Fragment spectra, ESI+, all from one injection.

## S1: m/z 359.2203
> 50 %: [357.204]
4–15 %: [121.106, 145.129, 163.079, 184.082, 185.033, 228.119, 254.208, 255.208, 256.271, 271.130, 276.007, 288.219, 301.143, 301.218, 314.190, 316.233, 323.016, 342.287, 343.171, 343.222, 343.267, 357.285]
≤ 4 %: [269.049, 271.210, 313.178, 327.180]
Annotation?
Tentative composition C20H32NaO4+. A better scan would help confirm this. tR 308 s.

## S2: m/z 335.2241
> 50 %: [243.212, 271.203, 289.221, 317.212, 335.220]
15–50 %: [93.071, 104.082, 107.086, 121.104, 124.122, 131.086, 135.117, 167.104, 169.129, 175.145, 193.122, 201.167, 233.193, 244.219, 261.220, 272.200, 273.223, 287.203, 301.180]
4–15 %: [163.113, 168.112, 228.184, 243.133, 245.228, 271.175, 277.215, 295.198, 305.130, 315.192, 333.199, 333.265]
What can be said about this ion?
Ion C20H31O4+, likely [M+H]+ of C20H30O4; structure open. (p = 0.72). tR 310 s.
Annotated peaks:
  335.220: C20H31O4+ precursor
  317.212: C20H29O3+ (H2O lost)
  301.180: C19H25O3+ (CH6O lost)
  287.203: C19H27O2+ (CH4O2 lost)
  277.215: C18H29O2+ (C2H2O2 lost)
  273.223: C19H29O+ (CH2O3 lost)
  271.203: C19H27O+ (CH2O2 + H2O lost)
  261.220: C18H29O+ (C2H2O3 lost)
  245.228: C18H29+ (C2H2O4 lost)
  243.212: C18H27+ (C2H4O4 lost)
  193.122: C12H17O2+ (C8H14O2 lost)
  163.113: C11H15O+ (C9H16O3 lost)
  135.117: C10H15+
  131.086: C10H11+
  107.086: C8H11+
  93.071: C7H9+

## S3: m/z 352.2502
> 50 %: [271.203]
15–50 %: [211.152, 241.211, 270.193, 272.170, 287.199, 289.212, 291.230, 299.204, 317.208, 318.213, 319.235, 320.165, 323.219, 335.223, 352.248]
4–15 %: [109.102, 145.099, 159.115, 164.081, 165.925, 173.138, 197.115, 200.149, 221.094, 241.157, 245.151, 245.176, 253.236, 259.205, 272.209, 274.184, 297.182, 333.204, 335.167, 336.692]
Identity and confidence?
Tentative composition C20H34NO4+. (p = 0.60). tR 310 s.
Ranked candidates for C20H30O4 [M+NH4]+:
  11-epi-sinulariolide, C=C1C(=O)OC2(C)CCC1CC1OC1(C)CCC=C(C)CCC2O: 14%
  other: 86%
Annotated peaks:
  352.248: C20H34NO4+ precursor
  335.223: C20H31O4+ (NH3 lost)
  323.219: C19H31O4+ (CH3N lost)
  317.208: C20H29O3+ (H2O + NH3 lost)
  299.204: C20H27O2+ (2 H2O + NH3 lost)
  291.230: C19H31O2+ (CH3NO2 lost)
  287.199: C19H27O2+ (CH7NO2 lost)
  271.203: C19H27O+ (CH7NO3 lost)
  259.205: C18H27O+ (C2H7NO3 lost)
  245.176: C13H25O4+ (C7H9N lost)
  241.157: C17H21O+ (C3H13NO3 lost)
  197.115: C11H17O3+ (C9H17NO lost)
  159.115: C12H15+ (C8H19NO4 lost)
  109.102: C8H13+

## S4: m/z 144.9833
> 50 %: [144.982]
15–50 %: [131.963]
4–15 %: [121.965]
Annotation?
Tentative composition C5H2N2NaS+. A better scan would help confirm this. tR 312 s.

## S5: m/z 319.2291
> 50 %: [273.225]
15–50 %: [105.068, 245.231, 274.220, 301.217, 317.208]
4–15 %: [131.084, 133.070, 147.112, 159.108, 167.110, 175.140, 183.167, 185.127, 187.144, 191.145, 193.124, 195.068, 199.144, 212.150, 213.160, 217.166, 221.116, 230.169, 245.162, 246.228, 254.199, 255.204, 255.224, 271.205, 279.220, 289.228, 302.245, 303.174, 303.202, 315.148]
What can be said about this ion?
Composition C20H31O3+; not identified further. A better scan would help confirm this. tR 314 s.

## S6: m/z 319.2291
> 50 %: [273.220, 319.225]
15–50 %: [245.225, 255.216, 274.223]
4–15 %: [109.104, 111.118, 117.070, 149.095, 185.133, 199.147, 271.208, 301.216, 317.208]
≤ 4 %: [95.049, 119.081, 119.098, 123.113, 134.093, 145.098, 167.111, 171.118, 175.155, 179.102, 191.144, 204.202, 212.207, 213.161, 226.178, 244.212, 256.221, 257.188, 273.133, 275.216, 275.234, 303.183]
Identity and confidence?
Ion C20H31O3+, likely [M+H]+ of C20H30O3; structure open. (p = 0.84). tR 316 s.
Ranked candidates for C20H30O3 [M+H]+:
  Isosteviol, CC12CCC3C(CCC4C(C)(C(=O)O)CCCC34C)(CC1=O)C2: 27%
  other: 73%
Annotated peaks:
  319.225: C20H31O3+ precursor
  301.216: C20H29O2+ (H2O lost)
  273.220: C19H29O+ (CH2O2 lost)
  271.208: C19H27O+ (CH4O2 lost)
  245.225: C18H29+ (C2H2O3 lost)
  199.147: C15H19+ (C5H12O3 lost)
  185.133: C14H17+ (C6H14O3 lost)
  149.095: C10H13O+ (C10H18O2 lost)
  117.070: C9H9+
  111.118: C8H15+

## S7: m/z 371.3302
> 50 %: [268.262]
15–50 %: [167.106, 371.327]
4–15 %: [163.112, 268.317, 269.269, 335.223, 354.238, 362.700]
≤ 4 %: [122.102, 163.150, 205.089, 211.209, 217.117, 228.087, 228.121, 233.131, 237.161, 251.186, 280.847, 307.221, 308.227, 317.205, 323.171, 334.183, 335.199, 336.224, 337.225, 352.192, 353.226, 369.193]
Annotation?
Tentative composition C21H43N2O3+. A better scan would help confirm this. (p = 0.75). tR 317 s.
Annotated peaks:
  371.327: C21H43N2O3+ precursor
  268.262: C17H34NO+ (C4H9NO2 lost)
  167.106: C10H15O2+
  163.112: C11H15O+

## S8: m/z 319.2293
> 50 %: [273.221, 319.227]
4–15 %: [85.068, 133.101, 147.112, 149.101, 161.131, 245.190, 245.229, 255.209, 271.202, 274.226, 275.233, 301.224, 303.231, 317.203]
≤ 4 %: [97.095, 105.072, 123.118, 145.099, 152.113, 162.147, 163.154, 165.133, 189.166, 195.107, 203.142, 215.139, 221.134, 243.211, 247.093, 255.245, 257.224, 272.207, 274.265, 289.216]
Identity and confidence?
Tentative composition C20H31O3+. (p = 0.87). tR 318 s.
Annotated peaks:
  319.227: C20H31O3+ precursor
  273.221: C19H29O+ (CH2O2 lost)
  255.209: C19H27+ (CH2O2 + H2O lost)
  245.229: C18H29+ (C2H2O3 lost)
  245.190: C17H25O+ (C3H6O2 lost)
  161.131: C12H17+ (C8H14O3 lost)
  133.101: C10H13+ (C10H18O3 lost)

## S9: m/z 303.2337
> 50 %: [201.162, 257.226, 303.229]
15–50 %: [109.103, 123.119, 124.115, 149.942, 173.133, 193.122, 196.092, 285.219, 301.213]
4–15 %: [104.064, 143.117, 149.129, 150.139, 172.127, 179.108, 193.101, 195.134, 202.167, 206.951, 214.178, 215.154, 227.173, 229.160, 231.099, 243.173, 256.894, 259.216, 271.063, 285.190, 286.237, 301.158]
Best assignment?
Ion C20H31O2+, likely [M+H]+ of C20H30O2; structure open. (p = 0.77). tR 318 s.
Ranked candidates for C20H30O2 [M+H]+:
  (5xi,9xi,13alpha)-Pimara-7,15-dien-18-oic acid, C=CC1(C)CCC2C(=CCC3C(C)(C(=O)O)CCCC23C)C1: 11%
  other: 89%
Annotated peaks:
  303.229: C20H31O2+ precursor
  285.219: C20H29O+ (H2O lost)
  257.226: C19H29+ (CH2O2 lost)
  243.173: C17H23O+ (C3H8O lost)
  229.160: C16H21O+ (C4H10O lost)
  201.162: C15H21+ (C5H10O2 lost)
  193.122: C12H17O2+ (C8H14 lost)
  179.108: C11H15O2+ (C9H16 lost)
  173.133: C13H17+ (C7H14O2 lost)
  109.103: C8H13+ (C12H18O2 lost)

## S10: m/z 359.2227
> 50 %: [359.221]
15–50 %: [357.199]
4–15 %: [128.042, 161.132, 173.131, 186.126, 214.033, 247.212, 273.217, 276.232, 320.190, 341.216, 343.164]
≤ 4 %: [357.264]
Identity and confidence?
Tentative composition C20H32NaO4+. A better scan would help confirm this. tR 318 s.

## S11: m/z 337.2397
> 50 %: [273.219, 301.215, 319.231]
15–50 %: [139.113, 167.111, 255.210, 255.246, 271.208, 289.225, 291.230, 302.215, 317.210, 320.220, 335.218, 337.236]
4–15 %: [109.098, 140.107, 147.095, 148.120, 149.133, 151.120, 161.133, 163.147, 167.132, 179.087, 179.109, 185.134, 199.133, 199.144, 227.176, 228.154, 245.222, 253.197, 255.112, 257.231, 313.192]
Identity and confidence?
Tentative composition C20H33O4+. tR 319 s.

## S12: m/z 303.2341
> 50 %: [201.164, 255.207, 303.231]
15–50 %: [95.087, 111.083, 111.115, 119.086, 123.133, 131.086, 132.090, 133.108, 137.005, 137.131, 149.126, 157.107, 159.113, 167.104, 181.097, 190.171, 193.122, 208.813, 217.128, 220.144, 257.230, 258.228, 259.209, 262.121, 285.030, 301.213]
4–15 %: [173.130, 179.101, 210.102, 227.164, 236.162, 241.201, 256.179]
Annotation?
Tentative composition C20H31O2+. tR 320 s.

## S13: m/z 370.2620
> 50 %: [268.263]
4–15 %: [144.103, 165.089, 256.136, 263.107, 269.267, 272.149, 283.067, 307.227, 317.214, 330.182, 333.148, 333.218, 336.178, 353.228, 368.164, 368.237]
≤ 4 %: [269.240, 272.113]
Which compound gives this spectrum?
Tentative composition C20H36NO5+. A better scan would help confirm this. (p = 0.79). tR 320 s.
Annotated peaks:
  353.228: C20H33O5+ (NH3 lost)
  317.214: C20H29O3+ (2 H2O + NH3 lost)
  307.227: C19H31O3+ (CH5NO2 lost)
  272.149: C13H22NO5+ (C7H14 lost)
  268.263: C17H34NO+ (C3H2O4 lost)
  165.089: C10H13O2+
  144.103: C7H14NO2+

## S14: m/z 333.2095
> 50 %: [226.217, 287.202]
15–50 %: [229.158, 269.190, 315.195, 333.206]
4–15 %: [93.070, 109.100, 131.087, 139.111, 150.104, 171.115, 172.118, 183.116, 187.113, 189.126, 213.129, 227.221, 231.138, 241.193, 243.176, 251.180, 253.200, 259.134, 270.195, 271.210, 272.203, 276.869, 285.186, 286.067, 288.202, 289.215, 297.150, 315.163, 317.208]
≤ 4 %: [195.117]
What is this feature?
Composition C20H29O4+; not identified further. A better scan would help confirm this. (p = 0.91). tR 322 s.
Annotated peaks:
  333.206: C20H29O4+ precursor
  315.195: C20H27O3+ (H2O lost)
  289.215: C19H29O2+ (CO2 lost)
  287.202: C19H27O2+ (CH2O2 lost)
  285.186: C19H25O2+ (CH4O2 lost)
  269.190: C19H25O+ (CH2O2 + H2O lost)
  259.134: C16H19O3+ (C4H10O lost)
  251.180: C19H23+ (CH6O4 lost)
  243.176: C17H23O+ (C3H6O3 lost)
  241.193: C18H25+ (C2H4O4 lost)
  231.138: C15H19O2+ (C5H10O2 lost)
  229.158: C16H21O+ (C4H8O3 lost)
  213.129: C15H17O+ (C5H12O3 lost)
  189.126: C13H17O+ (C7H12O3 lost)
  187.113: C13H15O+ (C7H14O3 lost)
  183.116: C14H15+ (C6H14O4 lost)
  171.115: C13H15+ (C7H14O4 lost)
  139.111: C9H15O+ (C11H14O3 lost)
  131.087: C10H11+
  109.100: C8H13+
  93.070: C7H9+

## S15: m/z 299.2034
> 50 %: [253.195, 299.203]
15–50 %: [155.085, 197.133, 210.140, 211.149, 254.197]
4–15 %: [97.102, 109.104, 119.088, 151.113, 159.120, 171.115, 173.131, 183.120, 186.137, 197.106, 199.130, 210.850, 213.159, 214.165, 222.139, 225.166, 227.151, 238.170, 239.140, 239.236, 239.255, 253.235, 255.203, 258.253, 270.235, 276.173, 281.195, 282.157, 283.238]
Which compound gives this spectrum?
Composition C20H27O2+; not identified further. A better scan would help confirm this. (p = 0.92). tR 322 s.
Ranked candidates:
  CC(C)c1ccc2c(c1)C(O)CC1C(C)(C(=O)O)CCCC21C as [M+H-H2O]+: 11%
  CC(C)c1ccc2c(c1)CC1OC(=O)C3(C)CCCC2(C)C13 as [M+H]+: 4%
  other: 85%
Annotated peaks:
  299.203: C20H27O2+ precursor
  253.195: C19H25+ (CH2O2 lost)
  239.140: C17H19O+ (C3H8O lost)
  225.166: C17H21+ (C3H6O2 lost)
  211.149: C16H19+ (C4H8O2 lost)
  197.133: C15H17+ (C5H10O2 lost)
  173.131: C13H17+ (C7H10O2 lost)
  171.115: C13H15+ (C7H12O2 lost)
  155.085: C12H11+ (C8H16O2 lost)
  151.113: C10H15O+ (C10H12O lost)
  97.102: C7H13+

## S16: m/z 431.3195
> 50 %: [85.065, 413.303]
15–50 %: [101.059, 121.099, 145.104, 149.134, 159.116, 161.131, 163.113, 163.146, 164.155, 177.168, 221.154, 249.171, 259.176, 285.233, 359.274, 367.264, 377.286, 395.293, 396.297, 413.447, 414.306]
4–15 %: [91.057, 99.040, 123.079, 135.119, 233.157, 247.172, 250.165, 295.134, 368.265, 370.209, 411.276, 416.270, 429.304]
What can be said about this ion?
Tentative composition C27H43O4+. A better scan would help confirm this. (p = 0.80). tR 322 s.
Annotated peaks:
  413.303: C27H41O3+ (H2O lost)
  395.293: C27H39O2+ (2 H2O lost)
  377.286: C27H37O+ (3 H2O lost)
  367.264: C25H35O2+ (C2H8O2 lost)
  359.274: C27H35+ (H8O4 lost)
  247.172: C16H23O2+ (C11H20O2 lost)
  221.154: C14H21O2+
  163.146: C12H19+
  163.113: C11H15O+
  161.131: C12H17+
  159.116: C12H15+
  123.079: C8H11O+
  121.099: C9H13+
  101.059: C5H9O2+
  85.065: C5H9O+

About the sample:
Organism: Homo sapiens
Instrument: maXis
Preparation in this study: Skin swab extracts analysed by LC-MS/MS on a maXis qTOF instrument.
Material: skin swab extract
Title: skin swabs
